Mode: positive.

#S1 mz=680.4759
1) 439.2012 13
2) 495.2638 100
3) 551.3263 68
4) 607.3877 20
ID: [M+NH4]+ of C42H63O4P; best candidate, uncertain: Tris(2,4-di-tert-butylphenyl)phosphate, CC(C)(C)c1ccc(OP(=O)(Oc2ccc(C(C)(C)C)cc2C(C)(C)C)Oc2ccc(C(C)(C)C)cc2C(C)(C)C)c(C(C)(C)C)c1. RT = 1346 s.
Assigned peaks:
- 439.2012 = C26H32O4P+
- 495.2638 = C30H40O4P+
- 551.3263 = C34H48O4P+
- 607.3877 = C38H56O4P+
Candidates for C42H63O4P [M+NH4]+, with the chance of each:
- Tris(2,4-di-tert-butylphenyl)phosphate, CC(C)(C)c1ccc(OP(=O)(Oc2ccc(C(C)(C)C)cc2C(C)(C)C)Oc2ccc(C(C)(C)C)cc2C(C)(C)C)c(C(C)(C)C)c1, p=0.63
- none of these, p=0.37

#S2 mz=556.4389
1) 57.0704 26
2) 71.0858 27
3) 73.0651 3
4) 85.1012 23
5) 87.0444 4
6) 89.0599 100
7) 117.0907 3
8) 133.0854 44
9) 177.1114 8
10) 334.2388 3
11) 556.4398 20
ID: Likely Octaethylene glycol monododecyl ether, CCCCCCCCCCCCOCCOCCOCCOCCOCCOCCOCCOCCO or a close isomer (C28H58O9, [M+NH4]+). Likely class: Organooxygen compounds. RT = 1347 s.
Assigned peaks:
- 57.0704 = C4H9+
- 71.0858 = C5H11+
- 85.1012 = C6H13+
- 89.0599 = C4H9O2+
- 133.0854 = C6H13O3+
- 177.1114 = C8H17O4+
- 556.4398 = precursor
Candidates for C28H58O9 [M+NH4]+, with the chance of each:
- Octaethylene glycol monododecyl ether, CCCCCCCCCCCCOCCOCCOCCOCCOCCOCCOCCOCCO, p=0.74
- none of these, p=0.26

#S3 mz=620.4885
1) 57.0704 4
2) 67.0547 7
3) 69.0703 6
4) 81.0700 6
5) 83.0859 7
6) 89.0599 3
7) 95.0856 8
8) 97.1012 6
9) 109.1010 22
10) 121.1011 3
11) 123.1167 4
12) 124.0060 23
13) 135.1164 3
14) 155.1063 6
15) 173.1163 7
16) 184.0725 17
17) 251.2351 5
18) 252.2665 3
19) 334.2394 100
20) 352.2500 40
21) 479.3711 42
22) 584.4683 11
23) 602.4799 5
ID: Tentatively Sulfobacin A, CC(C)CCCCCCCCCCCC(O)CC(=O)NC(CS(=O)(=O)O)C(O)CCCCCCCCCCCC(C)C or a related isomer (C34H69NO6S, [M+H]+). RT = 1349 s.
Assigned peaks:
- 57.0704 = C4H9+
- 67.0547 = C5H7+
- 69.0703 = C5H9+
- 81.0700 = C6H9+
- 83.0859 = C6H11+
- 95.0856 = C7H11+
- 97.1012 = C7H13+
- 109.1010 = C8H13+
- 124.0060 = C2H6NO3S+
- 155.1063 = C9H15O2+
- 173.1163 = C9H17O3+
- 184.0725 = C9H12O4+•
- 334.2394 = C17H36NO3S+
- 352.2500 = C17H38NO4S+
- 584.4683 = C34H66NO4S+
- 602.4799 = C34H68NO5S+
Candidates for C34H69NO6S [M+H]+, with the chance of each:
- Sulfobacin A, CC(C)CCCCCCCCCCCC(O)CC(=O)NC(CS(=O)(=O)O)C(O)CCCCCCCCCCCC(C)C, p=0.54
- CCCCCCCCCCCCCCCC(O)C(=O)NC(CS(=O)(=O)O)C(O)CCCCCCCCCCCCCC, p=0.09
- none of these, p=0.37

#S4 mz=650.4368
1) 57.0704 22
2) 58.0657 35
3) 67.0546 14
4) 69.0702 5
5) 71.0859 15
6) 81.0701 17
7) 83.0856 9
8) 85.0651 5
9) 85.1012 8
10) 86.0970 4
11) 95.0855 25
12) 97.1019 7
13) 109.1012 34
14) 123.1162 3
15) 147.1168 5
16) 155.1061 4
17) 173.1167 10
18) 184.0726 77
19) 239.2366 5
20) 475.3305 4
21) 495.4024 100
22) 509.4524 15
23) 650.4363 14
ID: Tentatively CCCCCCCCCCCCCCCC(=O)OC(COC(=O)CCCCC)COP(=O)(O)OCCNC(=O)CCCCC or a related isomer (C33H64NO9P, [M+H]+). RT = 1349 s.
Assigned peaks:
- 57.0704 = C4H9+
- 58.0657 = C3H8N+
- 67.0546 = C5H7+
- 69.0702 = C5H9+
- 71.0859 = C5H11+
- 81.0701 = C6H9+
- 83.0856 = C6H11+
- 85.0651 = C5H9O+
- 85.1012 = C6H13+
- 95.0855 = C7H11+
- 97.1019 = C7H13+
- 109.1012 = C8H13+
- 147.1168 = C11H15+
- 173.1167 = C9H17O3+
- 184.0726 = C5H15NO4P+
- 239.2366 = C16H31O+
- 495.4024 = C30H55O5+
- 650.4363 = precursor

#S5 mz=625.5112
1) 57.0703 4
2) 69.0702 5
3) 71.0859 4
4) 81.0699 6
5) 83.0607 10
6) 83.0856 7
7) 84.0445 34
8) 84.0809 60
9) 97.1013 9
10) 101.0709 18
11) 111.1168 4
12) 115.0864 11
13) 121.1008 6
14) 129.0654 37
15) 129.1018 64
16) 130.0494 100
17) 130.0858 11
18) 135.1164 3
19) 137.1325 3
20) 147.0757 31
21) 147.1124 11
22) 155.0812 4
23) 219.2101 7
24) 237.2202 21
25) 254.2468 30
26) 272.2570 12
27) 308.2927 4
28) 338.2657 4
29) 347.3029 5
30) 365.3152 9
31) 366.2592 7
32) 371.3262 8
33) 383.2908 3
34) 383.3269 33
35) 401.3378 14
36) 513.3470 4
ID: C36H69N2O6+; most likely C36H68N2O6 as [M+H]+. No structure assigned. RT = 1349 s.
Assigned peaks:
- 69.0702 = C5H9+
- 81.0699 = C6H9+
- 83.0607 = C4H7N2+
- 83.0856 = C6H11+
- 84.0445 = C4H6NO+
- 84.0809 = C5H10N+
- 97.1013 = C7H13+
- 101.0709 = C4H9N2O+
- 111.1168 = C8H15+
- 115.0864 = C5H11N2O+
- 121.1008 = C9H13+
- 129.0654 = C5H9N2O2+
- 129.1018 = C6H13N2O+
- 130.0494 = C5H8NO3+
- 130.0858 = C6H12NO2+
- 147.0757 = C5H11N2O3+
- 147.1124 = C6H15N2O2+
- 219.2101 = C16H27+
- 237.2202 = C16H29O+
- 254.2468 = C16H32NO+
- 272.2570 = C16H34NO2+
- 365.3152 = C22H41N2O2+
- 371.3262 = C21H43N2O3+
- 383.3269 = C22H43N2O3+
- 401.3378 = C22H45N2O4+

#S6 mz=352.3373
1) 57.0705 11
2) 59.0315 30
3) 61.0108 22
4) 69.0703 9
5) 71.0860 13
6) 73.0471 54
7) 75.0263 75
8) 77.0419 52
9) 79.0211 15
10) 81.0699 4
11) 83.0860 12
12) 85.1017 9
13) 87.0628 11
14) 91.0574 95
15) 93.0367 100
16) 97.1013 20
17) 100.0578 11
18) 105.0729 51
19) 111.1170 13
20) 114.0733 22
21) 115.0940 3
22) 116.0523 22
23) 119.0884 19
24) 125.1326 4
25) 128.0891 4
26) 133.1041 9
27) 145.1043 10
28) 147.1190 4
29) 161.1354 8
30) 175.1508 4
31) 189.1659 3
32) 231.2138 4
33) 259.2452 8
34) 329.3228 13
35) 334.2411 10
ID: Low-mass fragments fit 111.1170 C8H15+, 97.1013 C7H13+, 85.1017 C6H13+, 83.0860 C6H11+, 71.0860 C5H11+, 69.0703 C5H9+, 57.0705 C4H9+. RT = 1350 s

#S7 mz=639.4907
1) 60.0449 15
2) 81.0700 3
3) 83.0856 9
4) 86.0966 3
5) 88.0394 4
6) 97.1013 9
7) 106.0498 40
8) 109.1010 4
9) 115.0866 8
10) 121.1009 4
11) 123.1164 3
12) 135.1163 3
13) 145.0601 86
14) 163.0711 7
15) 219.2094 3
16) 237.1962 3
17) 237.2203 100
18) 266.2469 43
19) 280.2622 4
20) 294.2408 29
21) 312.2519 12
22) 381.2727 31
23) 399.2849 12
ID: C36H67N2O7+; most likely C36H66N2O7 as [M+H]+. No structure assigned. RT = 1350 s.
Assigned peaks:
- 60.0449 = C2H6NO+
- 83.0856 = C6H11+
- 88.0394 = C3H6NO2+
- 97.1013 = C7H13+
- 106.0498 = C3H8NO3+
- 115.0866 = C5H11N2O+
- 121.1009 = C9H13+
- 145.0601 = C5H9N2O3+
- 163.0711 = C5H11N2O4+
- 237.2203 = C16H29O+
- 266.2469 = C17H32NO+
- 312.2519 = C18H34NO3+
- 381.2727 = C21H37N2O4+
- 399.2849 = C21H39N2O5+
Candidates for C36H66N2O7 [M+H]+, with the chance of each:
- CC(C)CCCCCCCC=CCCC(=O)OC(CCCCCCCCCCC(C)C)CC(=O)NCC(=O)NC(CO)C(=O)O, p=0.30
- CCCCCC=CCCCCCCCC(=O)OC(CCCCCCCC)CCCCCCC(=O)NCC(=O)NC(CO)C(=O)O, p=0.11
- none of these, p=0.59

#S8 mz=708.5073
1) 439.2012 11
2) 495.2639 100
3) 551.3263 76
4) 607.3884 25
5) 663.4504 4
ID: Candidate ion formulas, none certain: C44H71NO4P+ (100% of fragment height). RT = 1351 s

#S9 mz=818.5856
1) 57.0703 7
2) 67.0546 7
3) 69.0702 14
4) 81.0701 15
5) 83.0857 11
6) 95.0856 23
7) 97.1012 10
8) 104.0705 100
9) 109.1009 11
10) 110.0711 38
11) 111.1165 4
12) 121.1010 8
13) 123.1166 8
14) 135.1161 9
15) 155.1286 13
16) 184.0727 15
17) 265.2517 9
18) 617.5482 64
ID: Low-mass fragments fit 155.1286 C7H15N4+, 135.1161 C10H15+, 123.1166 C9H15+, 121.1010 C9H13+, 110.0711 C5H8N3+, 109.1009 C8H13+, 104.0705 C4H10NO2+, 97.1012 C7H13+, 95.0856 C7H11+, 83.0857 C6H11+, 81.0701 C6H9+, 69.0702 C5H9+, 67.0546 C5H7+, 57.0703 C4H9+. RT = 1353 s

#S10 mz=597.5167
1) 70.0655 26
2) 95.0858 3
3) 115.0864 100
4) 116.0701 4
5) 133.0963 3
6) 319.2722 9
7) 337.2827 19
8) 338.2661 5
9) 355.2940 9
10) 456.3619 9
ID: C35H69N2O5+; most likely C35H68N2O5 as [M+H]+. No structure assigned. RT = 1353 s.
Assigned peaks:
- 70.0655 = C4H8N+
- 115.0864 = C5H11N2O+
- 116.0701 = C5H10NO2+
- 355.2940 = C20H39N2O3+
Candidates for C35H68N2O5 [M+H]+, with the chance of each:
- CCCCCCCCCCCCC(CC(=O)NC(CCCN)C(=O)O)OC(=O)CCCCCCCCCCCC(C)C (in silico), p=0.10
- CC(C)CCCCCCCCCCCC(=O)OC(CCCCCCCCCC(C)C)CC(=O)NC(CCCN)C(=O)O (in silico), p=0.05
- CCCCCCCCCCCCCCC(=O)OC(CCCCCCC)CCCCCCC(=O)NC(CCCN)C(=O)O, p=0.03
- 5-amino-2-(9-undecanoyloxynonadecanoylamino)pentanoic acid, CCCCCCCCCCC(=O)OC(CCCCCCCCCC)CCCCCCCC(=O)NC(CCCN)C(=O)O, p=0.03
- none of these, p=0.79

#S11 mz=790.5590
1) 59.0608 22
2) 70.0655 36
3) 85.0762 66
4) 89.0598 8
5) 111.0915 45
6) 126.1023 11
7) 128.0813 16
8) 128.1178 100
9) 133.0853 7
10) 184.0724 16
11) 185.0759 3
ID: Tentative composition C42H81NO10P+. A better scan would help confirm this. Much of the strong signal is not assigned to this ion. RT = 1354 s

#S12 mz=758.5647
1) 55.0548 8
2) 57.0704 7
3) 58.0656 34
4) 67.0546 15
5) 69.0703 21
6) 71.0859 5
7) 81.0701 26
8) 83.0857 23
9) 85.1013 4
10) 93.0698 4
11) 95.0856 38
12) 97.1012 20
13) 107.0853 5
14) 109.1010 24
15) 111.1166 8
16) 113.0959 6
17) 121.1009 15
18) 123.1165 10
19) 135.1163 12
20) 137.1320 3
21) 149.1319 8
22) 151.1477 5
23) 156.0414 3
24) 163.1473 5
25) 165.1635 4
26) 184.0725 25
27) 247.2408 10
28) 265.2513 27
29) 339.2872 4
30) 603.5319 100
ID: C42H81NO8P+; most likely C42H80NO8P as [M+H]+. No structure assigned. Likely class: Glycerophospholipids. RT = 1355 s.
Assigned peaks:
- 55.0548 = C4H7+
- 57.0704 = C4H9+
- 58.0656 = C3H8N+
- 67.0546 = C5H7+
- 69.0703 = C5H9+
- 71.0859 = C5H11+
- 81.0701 = C6H9+
- 83.0857 = C6H11+
- 85.1013 = C6H13+
- 95.0856 = C7H11+
- 97.1012 = C7H13+
- 107.0853 = C8H11+
- 109.1010 = C8H13+
- 111.1166 = C8H15+
- 113.0959 = C7H13O+
- 121.1009 = C9H13+
- 123.1165 = C9H15+
- 135.1163 = C10H15+
- 149.1319 = C11H17+
- 151.1477 = C11H19+
- 163.1473 = C12H19+
- 184.0725 = C5H15NO4P+
- 247.2408 = C18H31+
- 265.2513 = C18H33O+
- 339.2872 = C21H39O3+
- 603.5319 = C39H71O4+
Candidates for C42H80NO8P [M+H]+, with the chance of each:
- CCCCCCCCC=CCCCCCCCC(=O)OCC(COP(=O)(O)OCCNC)OC(=O)CCCCCCCC=CCCCCCCCC, p=0.30
- CCCCCCCCC=CCCCCCCCC(=O)OCC(COP(=O)(O)OCCCN)OC(=O)CCCCCCCC=CCCCCCCCC, p=0.03
- none of these, p=0.67

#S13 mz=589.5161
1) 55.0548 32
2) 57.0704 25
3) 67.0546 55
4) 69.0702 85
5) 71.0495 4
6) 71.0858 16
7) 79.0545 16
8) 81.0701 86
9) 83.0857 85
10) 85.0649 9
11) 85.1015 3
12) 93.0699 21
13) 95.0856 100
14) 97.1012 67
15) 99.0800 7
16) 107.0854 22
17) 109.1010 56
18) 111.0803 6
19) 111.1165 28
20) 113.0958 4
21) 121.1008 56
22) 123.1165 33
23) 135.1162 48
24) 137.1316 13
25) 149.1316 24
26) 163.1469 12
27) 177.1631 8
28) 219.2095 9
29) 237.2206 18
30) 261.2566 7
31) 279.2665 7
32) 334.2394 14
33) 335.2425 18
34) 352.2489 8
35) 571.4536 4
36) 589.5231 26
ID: C38H69O4+; most likely C38H70O5 as [M+H-H2O]+. No structure assigned. RT = 1355 s.
Assigned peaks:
- 55.0548 = C4H7+
- 57.0704 = C4H9+
- 67.0546 = C5H7+
- 69.0702 = C5H9+
- 71.0858 = C5H11+
- 79.0545 = C6H7+
- 81.0701 = C6H9+
- 83.0857 = C6H11+
- 85.0649 = C5H9O+
- 93.0699 = C7H9+
- 95.0856 = C7H11+
- 97.1012 = C7H13+
- 99.0800 = C6H11O+
- 107.0854 = C8H11+
- 109.1010 = C8H13+
- 111.0803 = C7H11O+
- 111.1165 = C8H15+
- 121.1008 = C9H13+
- 123.1165 = C9H15+
- 135.1162 = C10H15+
- 137.1316 = C10H17+
- 149.1316 = C11H17+
- 163.1469 = C12H19+
- 177.1631 = C13H21+
- 219.2095 = C16H27+
- 237.2206 = C16H29O+
- 261.2566 = C19H33+
- 279.2665 = C19H35O+
- 589.5231 = precursor

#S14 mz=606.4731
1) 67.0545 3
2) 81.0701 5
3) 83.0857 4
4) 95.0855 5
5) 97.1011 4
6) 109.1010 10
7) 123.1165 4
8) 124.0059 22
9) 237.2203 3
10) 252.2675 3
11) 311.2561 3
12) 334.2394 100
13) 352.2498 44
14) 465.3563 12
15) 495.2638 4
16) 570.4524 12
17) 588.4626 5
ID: C33H68NO6S+; most likely C33H67NO6S as [M+H]+. No structure assigned. RT = 1356 s.
Assigned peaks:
- 81.0701 = C6H9+
- 83.0857 = C6H11+
- 95.0855 = C7H11+
- 97.1011 = C7H13+
- 109.1010 = C8H13+
- 124.0059 = C2H6NO3S+
- 334.2394 = C17H36NO3S+
- 352.2498 = C17H38NO4S+
- 570.4524 = C33H64NO4S+
- 588.4626 = C33H66NO5S+
Candidates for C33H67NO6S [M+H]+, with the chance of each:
- CC(C)CCCCCCCCCCCC(O)C(=O)NC(CS(=O)(=O)O)C(O)CCCCCCCCCCCC(C)C (in silico), p=0.07
- CCCCCCCCCCCCCCC(O)C(=O)NC(CS(=O)(=O)O)C(O)CCCCCCCCCCCCCC, p=0.04
- none of these, p=0.89

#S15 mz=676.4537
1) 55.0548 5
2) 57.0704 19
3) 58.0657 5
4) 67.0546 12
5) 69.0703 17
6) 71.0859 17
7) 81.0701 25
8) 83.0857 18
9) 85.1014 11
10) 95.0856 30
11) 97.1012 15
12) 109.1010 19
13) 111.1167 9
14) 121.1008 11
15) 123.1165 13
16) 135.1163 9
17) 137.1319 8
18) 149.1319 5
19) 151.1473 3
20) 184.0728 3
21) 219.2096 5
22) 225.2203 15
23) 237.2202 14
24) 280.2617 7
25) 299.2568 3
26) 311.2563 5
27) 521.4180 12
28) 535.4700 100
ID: Candidate ion formulas, none certain: C35H67NO9P+ (100% of fragment height). Low-mass fragments fit 137.1319 C10H17+, 135.1163 C10H15+, 123.1165 C9H15+, 121.1008 C9H13+, 111.1167 C8H15+, 109.1010 C8H13+, 97.1012 C7H13+, 95.0856 C7H11+, 85.1014 C6H13+, 83.0857 C6H11+, 81.0701 C6H9+, 71.0859 C5H11+, 69.0703 C5H9+, 67.0546 C5H7+, 57.0704 C4H9+. RT = 1356 s

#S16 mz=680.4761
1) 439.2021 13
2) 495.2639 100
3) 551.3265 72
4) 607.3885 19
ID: [M+NH4]+ of C42H63O4P; best candidate, uncertain: Tris(2,4-di-tert-butylphenyl)phosphate, CC(C)(C)c1ccc(OP(=O)(Oc2ccc(C(C)(C)C)cc2C(C)(C)C)Oc2ccc(C(C)(C)C)cc2C(C)(C)C)c(C(C)(C)C)c1. RT = 1356 s.
Assigned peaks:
- 439.2021 = C26H32O4P+
- 495.2639 = C30H40O4P+
- 551.3265 = C34H48O4P+
- 607.3885 = C38H56O4P+
Candidates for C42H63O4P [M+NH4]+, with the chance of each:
- Tris(2,4-di-tert-butylphenyl)phosphate, CC(C)(C)c1ccc(OP(=O)(Oc2ccc(C(C)(C)C)cc2C(C)(C)C)Oc2ccc(C(C)(C)C)cc2C(C)(C)C)c(C(C)(C)C)c1, p=0.63
- none of these, p=0.37

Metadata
Organism: Pseudoalteromonas denitrificans
Acquired on: Q Exactive Plus
Preparation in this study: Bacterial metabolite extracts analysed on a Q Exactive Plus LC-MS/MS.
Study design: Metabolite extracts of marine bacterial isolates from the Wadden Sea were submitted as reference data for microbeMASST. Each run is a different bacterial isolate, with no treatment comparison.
Setting: Wadden Sea isolate
Material: bacterial metabolite extract
Dataset: microbeMASST submission MPI Bremen
